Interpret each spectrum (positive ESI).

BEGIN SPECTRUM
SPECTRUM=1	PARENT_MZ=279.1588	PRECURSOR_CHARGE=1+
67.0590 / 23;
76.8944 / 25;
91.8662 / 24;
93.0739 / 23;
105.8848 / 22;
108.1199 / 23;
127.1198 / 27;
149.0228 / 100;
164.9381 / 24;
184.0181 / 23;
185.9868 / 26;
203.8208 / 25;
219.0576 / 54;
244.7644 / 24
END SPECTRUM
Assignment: Ion C16H23O4+, likely [M+H]+ of C16H22O4; structure open. Eluted at 1572 s.

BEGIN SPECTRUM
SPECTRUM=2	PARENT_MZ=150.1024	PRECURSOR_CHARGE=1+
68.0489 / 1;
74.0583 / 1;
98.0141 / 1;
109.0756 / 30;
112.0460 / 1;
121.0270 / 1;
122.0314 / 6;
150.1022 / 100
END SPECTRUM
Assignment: Composition C8H12N3+; not identified further. A better scan would help confirm this. Confidence 0.97. Eluted at 1587 s.
Peak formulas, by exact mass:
- m/z 68.0489 C4H6N+ loss of C4H6N2
- m/z 109.0756 C6H9N2+ loss of C2H3N
- m/z 150.1022 C8H12N3+ (precursor)

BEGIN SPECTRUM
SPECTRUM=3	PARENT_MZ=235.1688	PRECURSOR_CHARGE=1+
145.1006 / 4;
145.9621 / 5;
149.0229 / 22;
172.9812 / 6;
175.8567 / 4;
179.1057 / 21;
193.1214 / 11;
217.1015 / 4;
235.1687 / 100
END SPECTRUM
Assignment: Tentative composition C15H23O2+. Eluted at 1606 s.

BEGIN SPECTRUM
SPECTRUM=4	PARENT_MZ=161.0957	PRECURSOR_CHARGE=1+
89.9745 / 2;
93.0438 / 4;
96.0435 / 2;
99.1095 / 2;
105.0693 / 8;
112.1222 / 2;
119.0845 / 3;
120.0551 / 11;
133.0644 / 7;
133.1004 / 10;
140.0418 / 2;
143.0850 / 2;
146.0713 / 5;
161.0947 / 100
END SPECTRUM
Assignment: Composition C11H13O+; not identified further. Confidence 1.00. Eluted at 1609 s.
Peak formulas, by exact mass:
- m/z 105.0693 C8H9+ loss of C3H4O
- m/z 119.0845 C9H11+ loss of C2H2O
- m/z 133.0644 C9H9O+ loss of C2H4
- m/z 133.1004 C10H13+ loss of CO
- m/z 143.0850 C11H11+ loss of H2O
- m/z 146.0713 C10H10O+•
- m/z 161.0947 C11H13O+ (precursor)

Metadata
Source given for the study: environmental samples
Acquired on: Q Exactive
Preparation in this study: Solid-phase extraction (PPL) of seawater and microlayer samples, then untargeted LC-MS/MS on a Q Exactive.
Setting: seaspray mesocosm
Extract: solid-phase extraction (PPL)
Material: sea surface microlayer
Dataset: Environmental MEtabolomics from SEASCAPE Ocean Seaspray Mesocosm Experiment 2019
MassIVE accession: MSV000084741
